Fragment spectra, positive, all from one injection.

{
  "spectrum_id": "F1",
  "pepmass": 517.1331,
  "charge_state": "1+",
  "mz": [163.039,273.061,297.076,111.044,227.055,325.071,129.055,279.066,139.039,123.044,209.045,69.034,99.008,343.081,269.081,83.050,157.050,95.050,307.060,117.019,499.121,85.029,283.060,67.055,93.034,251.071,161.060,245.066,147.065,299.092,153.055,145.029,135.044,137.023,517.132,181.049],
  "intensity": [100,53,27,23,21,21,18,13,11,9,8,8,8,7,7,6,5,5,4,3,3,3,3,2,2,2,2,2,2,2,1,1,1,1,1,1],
  "ion": ["C9H7O3+","C11H13O8+","C17H13O5+","C6H7O2+","C10H11O6+","C18H13O6+","C6H9O3+","C17H11O4+","C7H7O3+","C7H7O2+","C10H9O5+","C4H5O+","C4H3O3+","C18H15O7+","C16H13O4+","C5H7O+","C7H9O4+","C6H7O+","","","","","","","","","","","","","","","","","C25H25O12+ (precursor)",""]
}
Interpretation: [M+H]+ of C25H24O12; a weak lead is Isochlorogenic acid A, O=C(C=Cc1ccc(O)c(O)c1)OC1CC(O)(C(=O)O)CC(OC(=O)C=Cc2ccc(O)c(O)c2)C1O or something close to it. (p = 0.56). It comes off at 1.9 min.

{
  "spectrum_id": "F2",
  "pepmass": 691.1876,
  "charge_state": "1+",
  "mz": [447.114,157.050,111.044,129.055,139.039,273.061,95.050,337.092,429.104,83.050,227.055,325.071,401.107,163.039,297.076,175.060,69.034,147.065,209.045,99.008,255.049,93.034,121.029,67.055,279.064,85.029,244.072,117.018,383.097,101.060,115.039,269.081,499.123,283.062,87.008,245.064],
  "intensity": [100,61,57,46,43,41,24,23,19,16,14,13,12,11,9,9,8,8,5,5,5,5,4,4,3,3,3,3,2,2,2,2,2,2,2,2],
  "ion": ["C18H23O13+","C7H9O4+","C6H7O2+","C6H9O3+","C7H7O3+","C11H13O8+","C6H7O+","C16H17O8+","C18H21O12+","C5H7O+","C10H11O6+","C18H13O6+","C17H21O11+","C9H7O3+","C17H13O5+","C7H11O5+","C4H5O+","C6H11O4+","C10H9O5+","C4H3O3+","C11H11O7+","C6H5O+","C7H5O2+","C5H7+","","","","","","","","","","","",""]
}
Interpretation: Ion formula probably C32H35O17+. (p = 0.64). It comes off at 1.9 min.

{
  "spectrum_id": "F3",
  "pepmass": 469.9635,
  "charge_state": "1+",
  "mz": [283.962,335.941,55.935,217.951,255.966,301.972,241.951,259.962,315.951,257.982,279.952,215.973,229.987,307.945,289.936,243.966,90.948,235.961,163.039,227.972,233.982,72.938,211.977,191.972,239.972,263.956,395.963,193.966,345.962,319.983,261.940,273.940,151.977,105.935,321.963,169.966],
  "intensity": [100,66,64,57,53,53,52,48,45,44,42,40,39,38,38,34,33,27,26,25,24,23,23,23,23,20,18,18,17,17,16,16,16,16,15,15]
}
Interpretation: Likely inorganic or metal-containing ion. (p = 0.65). It comes off at 2.1 min.

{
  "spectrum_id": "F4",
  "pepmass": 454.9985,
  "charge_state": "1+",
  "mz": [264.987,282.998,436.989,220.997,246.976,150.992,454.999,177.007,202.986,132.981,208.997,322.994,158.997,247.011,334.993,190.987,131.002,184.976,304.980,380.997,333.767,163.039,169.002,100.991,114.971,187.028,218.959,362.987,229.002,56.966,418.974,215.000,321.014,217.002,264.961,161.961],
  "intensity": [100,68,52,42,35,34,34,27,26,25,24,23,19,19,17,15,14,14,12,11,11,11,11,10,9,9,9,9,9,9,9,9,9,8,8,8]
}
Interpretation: Mass differences fit H2O to 436.989, C2H2O3 to 380.997. It comes off at 2.1 min.

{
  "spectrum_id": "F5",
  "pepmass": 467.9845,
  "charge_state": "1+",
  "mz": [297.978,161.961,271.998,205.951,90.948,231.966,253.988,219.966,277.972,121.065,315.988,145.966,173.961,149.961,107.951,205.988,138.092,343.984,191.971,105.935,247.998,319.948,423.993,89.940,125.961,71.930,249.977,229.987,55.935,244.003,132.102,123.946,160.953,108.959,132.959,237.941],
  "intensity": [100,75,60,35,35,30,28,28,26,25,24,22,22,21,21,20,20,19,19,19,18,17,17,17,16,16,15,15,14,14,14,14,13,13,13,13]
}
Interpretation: Likely inorganic or metal-containing ion. (p = 0.65). It comes off at 2.3 min.

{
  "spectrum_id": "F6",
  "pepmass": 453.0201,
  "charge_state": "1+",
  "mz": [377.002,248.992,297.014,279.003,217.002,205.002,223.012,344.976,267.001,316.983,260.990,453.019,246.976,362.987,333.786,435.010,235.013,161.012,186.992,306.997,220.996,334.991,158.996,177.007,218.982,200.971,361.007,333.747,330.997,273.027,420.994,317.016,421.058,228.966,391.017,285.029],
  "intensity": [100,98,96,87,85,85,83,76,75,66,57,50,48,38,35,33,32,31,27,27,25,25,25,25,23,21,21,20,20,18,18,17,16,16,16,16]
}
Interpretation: Mass differences fit H2O to 435.010, CH4O to 420.994. It comes off at 2.3 min.

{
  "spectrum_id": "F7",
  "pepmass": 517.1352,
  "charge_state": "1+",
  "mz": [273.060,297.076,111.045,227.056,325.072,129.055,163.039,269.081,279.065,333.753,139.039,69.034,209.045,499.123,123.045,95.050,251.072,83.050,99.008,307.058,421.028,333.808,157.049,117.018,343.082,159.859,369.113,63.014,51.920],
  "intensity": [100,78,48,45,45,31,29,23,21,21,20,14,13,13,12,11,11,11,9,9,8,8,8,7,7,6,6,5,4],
  "ion": ["C11H13O8+","C17H13O5+","C6H7O2+","C10H11O6+","C18H13O6+","C6H9O3+","C9H7O3+","C16H13O4+","C17H11O4+","","C7H7O3+","C4H5O+","C10H9O5+","C25H23O11+","C7H7O2+","C6H7O+","","C5H7O+","C4H3O3+","","","","C7H9O4+","C4H5O4+","C18H15O7+","","C24H17O4+","",""]
}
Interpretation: [M+H]+ of C25H24O12; a weak lead is Isochlorogenic acid A, O=C(C=Cc1ccc(O)c(O)c1)OC1CC(O)(C(=O)O)CC(OC(=O)C=Cc2ccc(O)c(O)c2)C1O or something close to it. (p = 0.56). It comes off at 3.5 min.

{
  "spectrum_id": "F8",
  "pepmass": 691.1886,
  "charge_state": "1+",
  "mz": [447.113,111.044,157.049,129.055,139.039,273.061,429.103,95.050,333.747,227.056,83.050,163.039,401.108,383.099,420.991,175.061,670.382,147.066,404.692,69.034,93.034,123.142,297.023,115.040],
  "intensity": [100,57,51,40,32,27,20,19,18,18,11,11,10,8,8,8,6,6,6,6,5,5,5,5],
  "ion": ["C18H23O13+","C6H7O2+","C7H9O4+","C6H9O3+","C7H7O3+","C11H13O8+","C18H21O12+","C6H7O+","","C10H11O6+","C5H7O+","C9H7O3+","C17H21O11+","C17H19O10+","C13H9O16+","C7H11O5+","","C6H11O4+","","C4H5O+","C6H5O+","","","C5H7O3+"]
}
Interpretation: Ion formula probably C32H35O17+. (p = 0.64). It comes off at 3.6 min.

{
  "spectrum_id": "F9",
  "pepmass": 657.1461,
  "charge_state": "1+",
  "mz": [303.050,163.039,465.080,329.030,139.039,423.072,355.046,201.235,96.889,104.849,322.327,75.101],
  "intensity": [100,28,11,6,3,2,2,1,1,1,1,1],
  "ion": ["C15H11O7+","C9H7O3+","C24H17O10+","C16H9O8+","","","","","","","",""]
}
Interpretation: Ion formula probably C31H29O16+. (p = 0.58). It comes off at 3.7 min.

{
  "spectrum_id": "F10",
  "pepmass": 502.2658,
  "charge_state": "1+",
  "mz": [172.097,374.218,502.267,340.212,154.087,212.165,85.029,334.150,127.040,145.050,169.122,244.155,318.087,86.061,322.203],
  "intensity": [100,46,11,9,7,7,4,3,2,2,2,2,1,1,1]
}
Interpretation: Formula candidates: C24H40NO10+ (score 0.65, explains 94%); C25H44NO5S2+ (score 0.16, explains 97%). Top candidate: [M+NH4]+ of C24H36O10. If C24H40NO10+: main product ions: 374.218 C18H32NO7+, 340.212 C18H30NO5+, 212.165 C12H22NO2+, 172.097 C8H14NO3+, 154.087 C8H12NO2+, 85.029 C4H5O2+. It comes off at 4.1 min.

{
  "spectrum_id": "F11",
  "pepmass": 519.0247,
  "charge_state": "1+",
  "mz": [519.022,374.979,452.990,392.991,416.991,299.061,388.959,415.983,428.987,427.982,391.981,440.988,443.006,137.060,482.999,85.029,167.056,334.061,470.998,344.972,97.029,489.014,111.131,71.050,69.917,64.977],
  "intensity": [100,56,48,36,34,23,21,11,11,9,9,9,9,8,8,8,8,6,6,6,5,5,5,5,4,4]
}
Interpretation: Fragments with one fitting formula: 97.029 C5H5O2+, 85.029 C4H5O2+, 71.050 C4H7O+. It comes off at 4.3 min.

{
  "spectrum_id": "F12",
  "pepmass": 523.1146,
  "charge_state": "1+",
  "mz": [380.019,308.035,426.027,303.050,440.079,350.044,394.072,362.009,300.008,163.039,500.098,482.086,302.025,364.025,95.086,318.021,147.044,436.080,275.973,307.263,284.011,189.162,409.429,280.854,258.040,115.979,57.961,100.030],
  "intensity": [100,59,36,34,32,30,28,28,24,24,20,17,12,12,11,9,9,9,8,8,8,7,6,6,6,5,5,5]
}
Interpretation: Mass differences fit C5H7NO3 to 394.072. Fragments with one fitting formula: 95.086 C7H11+. It comes off at 4.8 min.

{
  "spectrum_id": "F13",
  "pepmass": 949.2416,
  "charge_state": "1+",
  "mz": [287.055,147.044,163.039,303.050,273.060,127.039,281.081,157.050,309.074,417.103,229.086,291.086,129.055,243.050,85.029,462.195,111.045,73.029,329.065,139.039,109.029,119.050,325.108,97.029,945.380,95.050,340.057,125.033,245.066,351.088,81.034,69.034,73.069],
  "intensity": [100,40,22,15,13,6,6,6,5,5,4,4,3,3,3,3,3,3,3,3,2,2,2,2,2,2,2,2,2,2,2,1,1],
  "ion": ["C15H11O6+","C9H7O2+","C9H7O3+","C15H11O7+","C11H13O8+","C6H7O3+","C17H13O4+","C7H9O4+","C18H13O5+","C17H21O12+","C14H13O3+","C15H15O6+","","","","","","","","","","","","","","","","","","","","",""]
}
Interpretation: Ion formula probably C46H45O22+. This scan alone may not settle the call. (p = 0.78). It comes off at 4.8 min.

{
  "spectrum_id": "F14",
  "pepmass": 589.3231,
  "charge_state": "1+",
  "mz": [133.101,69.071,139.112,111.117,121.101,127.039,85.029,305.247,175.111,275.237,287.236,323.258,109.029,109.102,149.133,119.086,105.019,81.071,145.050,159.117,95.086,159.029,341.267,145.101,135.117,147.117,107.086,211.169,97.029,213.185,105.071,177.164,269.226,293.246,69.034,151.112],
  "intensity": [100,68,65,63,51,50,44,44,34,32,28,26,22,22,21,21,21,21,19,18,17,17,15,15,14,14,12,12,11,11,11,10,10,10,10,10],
  "ion": ["C10H13+","C5H9+","C9H15O+","C8H15+","C9H13+","C6H7O3+","C4H5O2+","C20H33O2+","C12H15O+","C19H31O+","C20H31O+","C20H35O3+","C6H5O2+","C8H13+","C11H17+","C9H11+","C3H5O4+","C6H9+","C6H9O4+","C12H15+","C7H11+","C6H7O5+","C20H37O4+","C11H13+","C10H15+","C11H15+","C8H11+","C13H23O2+","C5H5O2+","C13H25O2+","C8H9+","C13H21+","C20H29+","","C4H5O+","C10H15O+"]
}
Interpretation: Ion C29H49O12+, likely [M+H]+ of C29H48O12; structure open. (p = 0.76). It comes off at 5.1 min.

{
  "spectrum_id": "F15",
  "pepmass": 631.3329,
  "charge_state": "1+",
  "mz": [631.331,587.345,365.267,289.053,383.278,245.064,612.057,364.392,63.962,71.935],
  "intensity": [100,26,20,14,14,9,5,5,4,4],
  "ion": ["C29H52NaO13+ (precursor)","","","C9H14NaO9+","","C8H14NaO7+","","","",""]
}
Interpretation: Ion C29H52NaO13+, likely [M+Na]+ of C29H52O13; structure open. This scan alone may not settle the call. (p = 0.74). It comes off at 5.2 min.

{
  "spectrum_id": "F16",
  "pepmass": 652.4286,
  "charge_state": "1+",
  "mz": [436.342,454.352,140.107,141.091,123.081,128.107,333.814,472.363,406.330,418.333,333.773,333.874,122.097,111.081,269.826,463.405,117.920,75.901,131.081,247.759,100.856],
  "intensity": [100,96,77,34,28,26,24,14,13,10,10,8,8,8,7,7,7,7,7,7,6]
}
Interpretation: Fragments with one fitting formula: 140.107 C8H14NO+, 131.081 C5H11N2O2+, 128.107 C7H14NO+, 123.081 C8H11O+, 122.097 C8H12N+, 111.081 C7H11O+. Formula candidates: C33H58N5O8+ (score 0.09, explains 76%). It comes off at 5.4 min.

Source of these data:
Sample origin: Hibiscus sabdariffa
Mass spectrometer: Orbitrap Fusion
Setting: botanical garden, adult live plants
Material: leaf
Study: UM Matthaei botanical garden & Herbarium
Keywords: Plant peptides
Repository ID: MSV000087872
